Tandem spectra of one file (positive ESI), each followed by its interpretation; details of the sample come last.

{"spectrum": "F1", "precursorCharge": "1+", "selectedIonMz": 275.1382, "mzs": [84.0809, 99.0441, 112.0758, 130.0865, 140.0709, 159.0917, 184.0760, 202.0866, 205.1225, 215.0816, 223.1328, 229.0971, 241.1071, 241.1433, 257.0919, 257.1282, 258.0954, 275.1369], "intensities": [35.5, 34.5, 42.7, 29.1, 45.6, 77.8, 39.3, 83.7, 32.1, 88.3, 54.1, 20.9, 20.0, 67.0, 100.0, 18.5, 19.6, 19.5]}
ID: Losses from the precursor: H2O to 257.1282, C2H6O to 229.0971, C3H9NO2 to 184.0760. Fragments with one fitting formula: 159.0917 C10H11N2+, 140.0709 C7H10NO2+, 130.0865 C6H12NO2+, 112.0758 C6H10NO+, 99.0441 C5H7O2+, 84.0809 C5H10N+. Often a marker: 159.0917 (tryptophan immonium), 84.0809 (lysine or pipecolate immonium); isomers are possible. Eluted at 2.4 min.

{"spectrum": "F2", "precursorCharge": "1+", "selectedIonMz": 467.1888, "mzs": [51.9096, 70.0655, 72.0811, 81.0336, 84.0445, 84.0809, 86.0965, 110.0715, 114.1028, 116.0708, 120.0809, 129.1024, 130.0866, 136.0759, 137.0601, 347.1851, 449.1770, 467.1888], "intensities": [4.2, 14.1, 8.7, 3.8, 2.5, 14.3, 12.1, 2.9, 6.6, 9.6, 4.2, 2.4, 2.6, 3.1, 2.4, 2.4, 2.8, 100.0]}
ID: Candidate ion formulas, none certain: C19H27N6O8+, score 0.41. Fragments with one fitting formula: 136.0759 C8H10NO+, 130.0866 C6H12NO2+, 129.1024 C6H13N2O+, 120.0809 C8H10N+, 116.0708 C5H10NO2+, 114.1028 C5H12N3+, 110.0715 C5H8N3+, 86.0965 C5H12N+, 84.0809 C5H10N+, 84.0445 C4H6NO+, 81.0336 C5H5O+, 72.0811 C4H10N+, 70.0655 C4H8N+. Often a marker: 136.0759 (tyrosine immonium), 120.0809 (phenylalanine immonium), 110.0715 (histidine immonium); isomers are possible. Eluted at 2.5 min.

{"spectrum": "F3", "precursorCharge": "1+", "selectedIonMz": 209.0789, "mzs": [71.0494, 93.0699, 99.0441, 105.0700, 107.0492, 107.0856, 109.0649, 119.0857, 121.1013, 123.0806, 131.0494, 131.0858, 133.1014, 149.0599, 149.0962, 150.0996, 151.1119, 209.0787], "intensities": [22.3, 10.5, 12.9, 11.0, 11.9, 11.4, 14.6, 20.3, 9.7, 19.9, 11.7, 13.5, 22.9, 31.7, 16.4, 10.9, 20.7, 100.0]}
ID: Fragments with one fitting formula: 123.0806 C8H11O+, 109.0649 C7H9O+, 107.0856 C8H11+, 107.0492 C7H7O+, 99.0441 C5H7O2+, 93.0699 C7H9+, 71.0494 C4H7O+. Eluted at 2.4 min.

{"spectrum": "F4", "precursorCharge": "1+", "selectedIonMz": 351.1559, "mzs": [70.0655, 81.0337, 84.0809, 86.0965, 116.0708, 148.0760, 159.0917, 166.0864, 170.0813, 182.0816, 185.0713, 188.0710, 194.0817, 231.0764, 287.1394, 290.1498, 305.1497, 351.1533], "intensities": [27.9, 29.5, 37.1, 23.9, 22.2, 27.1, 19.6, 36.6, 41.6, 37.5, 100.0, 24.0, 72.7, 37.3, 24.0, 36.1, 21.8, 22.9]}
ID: Candidate ion formulas, none certain: C17H23N2O6+, score 0.75. Top candidate: [M+H]+ of C17H22N2O6. If C17H23N2O6+: fragment formulas: 305.1497 C16H21N2O4+, 287.1394 C16H19N2O3+, 231.0764 C12H11N2O3+, 194.0817 C10H12NO3+, 188.0710 C11H10NO2+, 185.0713 C11H9N2O+, 182.0816 C9H12NO3+, 170.0813 C8H12NO3+, 166.0864 C9H12NO2+, 159.0917 C10H11N2+, 148.0760 C9H10NO+, 116.0708 C5H10NO2+, 86.0965 C5H12N+, 84.0809 C5H10N+, 81.0337 C5H5O+, 70.0655 C4H8N+. Losses from the precursor: CH2O2 to 305.1497, CH2O2 + H2O to 287.1394, C8H13NO5 to 148.0760. Eluted at 2.5 min.

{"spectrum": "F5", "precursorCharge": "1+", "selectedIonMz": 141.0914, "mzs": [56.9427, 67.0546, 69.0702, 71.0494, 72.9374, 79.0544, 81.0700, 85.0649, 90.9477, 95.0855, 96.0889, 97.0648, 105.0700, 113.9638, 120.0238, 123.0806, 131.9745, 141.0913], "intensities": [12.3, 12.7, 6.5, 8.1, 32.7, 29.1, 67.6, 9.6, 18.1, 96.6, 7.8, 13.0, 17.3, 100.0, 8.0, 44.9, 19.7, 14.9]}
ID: The ion is C8H13O2+. Estimated probability 1.00. Eluted at 2.4 min.
Peak assignments: 67.0546 C5H7+ (loss of C3H6O2) | 69.0702 C5H9+ (loss of C3H4O2) | 71.0494 C4H7O+ (loss of C4H6O) | 79.0544 C6H7+ (loss of C2H6O2) | 81.0700 C6H9+ (loss of C2H4O2) | 85.0649 C5H9O+ (loss of C3H4O) | 95.0855 C7H11+ (loss of CH2O2) | 97.0648 C6H9O+ (loss of C2H4O) | 105.0700 C8H9+ (loss of 2 H2O) | 123.0806 C8H11O+ (loss of H2O) | 141.0913 C8H13O2+ precursor

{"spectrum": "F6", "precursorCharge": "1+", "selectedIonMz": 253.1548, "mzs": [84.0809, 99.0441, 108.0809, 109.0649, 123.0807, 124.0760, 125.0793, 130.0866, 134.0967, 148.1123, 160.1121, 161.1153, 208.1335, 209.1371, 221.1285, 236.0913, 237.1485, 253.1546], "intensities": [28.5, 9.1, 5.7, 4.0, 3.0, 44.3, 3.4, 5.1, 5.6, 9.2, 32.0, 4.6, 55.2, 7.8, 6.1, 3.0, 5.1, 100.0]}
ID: Best ion formula, uncertain: C13H21N2O3+. Estimated probability 0.70. Eluted at 2.5 min.
Peak assignments: 84.0809 C5H10N+ | 99.0441 C5H7O2+ | 108.0809 C7H10N+ | 109.0649 C7H9O+ | 123.0807 C8H11O+ | 124.0760 C7H10NO+ | 130.0866 C6H12NO2+ | 134.0967 C9H12N+ | 148.1123 C10H14N+ | 160.1121 C11H14N+ (loss of C2H7NO3) | 208.1335 C12H18NO2+ (loss of CH3NO) | 221.1285 C12H17N2O2+ (loss of CH4O) | 253.1546 C13H21N2O3+ precursor

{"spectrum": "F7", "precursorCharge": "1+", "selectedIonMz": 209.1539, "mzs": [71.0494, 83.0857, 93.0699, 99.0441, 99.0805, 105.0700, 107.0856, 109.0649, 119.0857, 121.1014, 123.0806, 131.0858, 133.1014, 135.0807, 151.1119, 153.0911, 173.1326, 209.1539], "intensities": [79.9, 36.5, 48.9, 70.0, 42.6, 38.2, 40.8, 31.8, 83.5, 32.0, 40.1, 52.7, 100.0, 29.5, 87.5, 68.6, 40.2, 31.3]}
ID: Losses from the precursor: 2 H2O to 173.1326, C4H8 to 153.0911. Fragments with one fitting formula: 151.1119 C10H15O+, 135.0807 C9H11O+, 133.1014 C10H13+, 123.0806 C8H11O+, 121.1014 C9H13+, 119.0857 C9H11+, 109.0649 C7H9O+, 107.0856 C8H11+, 105.0700 C8H9+, 99.0805 C6H11O+, 99.0441 C5H7O2+, 93.0699 C7H9+, 83.0857 C6H11+, 71.0494 C4H7O+. Eluted at 2.5 min.

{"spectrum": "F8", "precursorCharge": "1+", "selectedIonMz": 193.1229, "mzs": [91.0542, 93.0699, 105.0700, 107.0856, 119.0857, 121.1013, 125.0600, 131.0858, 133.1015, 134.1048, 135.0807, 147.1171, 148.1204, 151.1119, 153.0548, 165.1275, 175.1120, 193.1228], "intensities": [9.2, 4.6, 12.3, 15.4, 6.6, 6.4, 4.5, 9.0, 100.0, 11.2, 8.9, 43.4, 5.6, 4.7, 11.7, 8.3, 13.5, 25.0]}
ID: [M+H-H2O]+ of C12H18O3; probably Jasmonic acid, CCC=CCC1C(=O)CCC1CC(=O)O or a near isomer. Estimated probability 0.80. Eluted at 2.5 min.
Chance of each structure for C12H18O3 [M+H-H2O]+: Jasmonic acid, CCC=CCC1C(=O)CCC1CC(=O)O (0.37) | none of these (0.63)
Peak assignments: 91.0542 C7H7+ | 93.0699 C7H9+ | 105.0700 C8H9+ (loss of C4H8O2) | 107.0856 C8H11+ (loss of C4H6O2) | 119.0857 C9H11+ (loss of C3H6O2) | 121.1013 C9H13+ (loss of C3H4O2) | 125.0600 C7H9O2+ (loss of C5H8) | 131.0858 C10H11+ (loss of C2H6O2) | 133.1015 C10H13+ (loss of C2H4O2) | 135.0807 C9H11O+ (loss of C3H6O) | 147.1171 C11H15+ (loss of CH2O2) | 151.1119 C10H15O+ (loss of C2H2O) | 165.1275 C11H17O+ (loss of CO) | 175.1120 C12H15O+ (loss of H2O) | 193.1228 C12H17O2+ precursor

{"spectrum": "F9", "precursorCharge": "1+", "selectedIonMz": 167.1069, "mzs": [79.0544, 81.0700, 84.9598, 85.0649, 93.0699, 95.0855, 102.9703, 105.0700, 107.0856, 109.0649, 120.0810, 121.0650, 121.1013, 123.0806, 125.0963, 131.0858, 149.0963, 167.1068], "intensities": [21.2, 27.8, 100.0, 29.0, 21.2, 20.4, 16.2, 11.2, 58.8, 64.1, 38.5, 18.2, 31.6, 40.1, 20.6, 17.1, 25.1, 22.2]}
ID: Losses from the precursor: H2O to 149.0963, C2H2O to 125.0963, CH2O2 to 121.1013, C2H4O2 to 107.0856. Fragments with one fitting formula: 149.0963 C10H13O+, 125.0963 C8H13O+, 123.0806 C8H11O+, 121.1013 C9H13+, 121.0650 C8H9O+, 120.0810 C8H10N+, 109.0649 C7H9O+, 107.0856 C8H11+, 105.0700 C8H9+, 95.0855 C7H11+, 93.0699 C7H9+, 85.0649 C5H9O+, 81.0700 C6H9+, 79.0544 C6H7+. Often a marker: 120.0810 (phenylalanine immonium); isomers are possible. Eluted at 2.5 min.

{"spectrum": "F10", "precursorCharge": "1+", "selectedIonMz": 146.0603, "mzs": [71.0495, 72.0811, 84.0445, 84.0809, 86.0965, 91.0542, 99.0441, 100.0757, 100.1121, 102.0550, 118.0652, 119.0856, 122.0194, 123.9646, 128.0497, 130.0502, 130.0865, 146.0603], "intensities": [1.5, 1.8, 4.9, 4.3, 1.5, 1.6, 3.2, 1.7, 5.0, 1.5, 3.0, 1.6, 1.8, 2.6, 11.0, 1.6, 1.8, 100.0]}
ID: Best ion formula, uncertain: C9H8NO+. Eluted at 2.4 min.

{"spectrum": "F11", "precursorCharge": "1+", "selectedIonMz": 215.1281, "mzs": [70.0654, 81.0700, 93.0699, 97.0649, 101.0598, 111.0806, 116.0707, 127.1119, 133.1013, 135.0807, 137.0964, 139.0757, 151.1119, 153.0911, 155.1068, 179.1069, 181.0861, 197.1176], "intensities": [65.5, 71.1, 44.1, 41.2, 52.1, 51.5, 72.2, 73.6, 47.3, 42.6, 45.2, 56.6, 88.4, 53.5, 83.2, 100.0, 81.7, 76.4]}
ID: Losses from the precursor: H2O to 197.1176, 2 H2O to 179.1069, C2H4O2 to 155.1068, CH2O2 + H2O to 151.1119. Fragments with one fitting formula: 155.1068 C9H15O2+, 151.1119 C10H15O+, 139.0757 C8H11O2+, 137.0964 C9H13O+, 127.1119 C8H15O+, 111.0806 C7H11O+, 101.0598 C5H9O2+, 97.0649 C6H9O+, 93.0699 C7H9+, 81.0700 C6H9+, 70.0654 C4H8N+. Often a marker: 70.0654 (proline immonium); isomers are possible. Eluted at 2.4 min.

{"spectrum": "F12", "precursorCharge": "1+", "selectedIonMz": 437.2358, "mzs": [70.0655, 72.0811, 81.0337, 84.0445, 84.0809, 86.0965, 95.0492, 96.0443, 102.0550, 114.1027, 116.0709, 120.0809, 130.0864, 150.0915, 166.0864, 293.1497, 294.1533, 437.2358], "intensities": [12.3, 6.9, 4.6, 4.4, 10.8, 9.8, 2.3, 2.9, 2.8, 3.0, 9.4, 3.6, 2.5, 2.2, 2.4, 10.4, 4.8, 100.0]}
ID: Candidate ion formulas, none certain: C16H33N6O8+, score 0.16. Fragments with one fitting formula: 150.0915 C9H12NO+, 130.0864 C6H12NO2+, 120.0809 C8H10N+, 116.0709 C5H10NO2+, 114.1027 C5H12N3+, 102.0550 C4H8NO2+, 96.0443 C5H6NO+, 95.0492 C6H7O+, 86.0965 C5H12N+, 84.0809 C5H10N+, 84.0445 C4H6NO+, 81.0337 C5H5O+, 72.0811 C4H10N+, 70.0655 C4H8N+. Often a marker: 120.0809 (phenylalanine immonium), 86.0965 (leucine or isoleucine immonium), 84.0809 (lysine or pipecolate immonium); isomers are possible. Eluted at 2.5 min.

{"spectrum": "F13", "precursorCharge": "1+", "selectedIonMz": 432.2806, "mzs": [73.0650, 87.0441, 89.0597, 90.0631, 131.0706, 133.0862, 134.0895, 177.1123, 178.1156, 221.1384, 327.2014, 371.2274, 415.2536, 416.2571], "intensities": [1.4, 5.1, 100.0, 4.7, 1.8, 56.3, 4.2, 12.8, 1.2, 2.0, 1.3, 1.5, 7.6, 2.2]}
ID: Likely Nonaethylene glycol, OCCOCCOCCOCCOCCOCCOCCOCCOCCO (C18H38O10, [M+NH4]+). Estimated probability 0.88. Eluted at 2.5 min.
Chance of each structure for C18H38O10 [M+NH4]+: Nonaethylene glycol, OCCOCCOCCOCCOCCOCCOCCOCCOCCO (0.88) | none of these (0.12)
Peak assignments: 87.0441 C4H7O2+ | 89.0597 C4H9O2+ (*CCOCCO) | 133.0862 C6H13O3+ (*CCOCCOCCO) | 177.1123 C8H17O4+ (*CCOCCOCCOCCO) | 415.2536 C18H39O10+ (loss of NH3)

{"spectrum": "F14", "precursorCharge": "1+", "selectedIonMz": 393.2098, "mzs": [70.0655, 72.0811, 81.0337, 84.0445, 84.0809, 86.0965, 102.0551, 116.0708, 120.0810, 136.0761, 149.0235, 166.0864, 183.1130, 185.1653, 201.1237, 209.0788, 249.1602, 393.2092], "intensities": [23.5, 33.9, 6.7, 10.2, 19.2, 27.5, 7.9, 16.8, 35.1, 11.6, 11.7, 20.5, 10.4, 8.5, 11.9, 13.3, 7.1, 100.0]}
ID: Fragments with one fitting formula: 136.0761 C8H10NO+, 120.0810 C8H10N+, 116.0708 C5H10NO2+, 102.0551 C4H8NO2+, 86.0965 C5H12N+, 84.0809 C5H10N+, 84.0445 C4H6NO+, 81.0337 C5H5O+, 72.0811 C4H10N+, 70.0655 C4H8N+. Often a marker: 136.0761 (tyrosine immonium), 120.0810 (phenylalanine immonium), 86.0965 (leucine or isoleucine immonium); isomers are possible. Eluted at 2.4 min.

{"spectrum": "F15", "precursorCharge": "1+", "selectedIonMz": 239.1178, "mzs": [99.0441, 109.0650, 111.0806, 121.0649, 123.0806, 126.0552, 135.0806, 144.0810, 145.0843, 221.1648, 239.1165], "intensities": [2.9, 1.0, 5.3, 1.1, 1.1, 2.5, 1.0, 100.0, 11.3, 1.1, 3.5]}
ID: Candidate ion formulas, none certain: C15H15N2O+, score 0.90. Top candidate: [M+H]+ of C15H14N2O. If C15H15N2O+: fragment formulas: 144.0810 C10H10N+, 111.0806 C7H11O+. Eluted at 2.5 min.
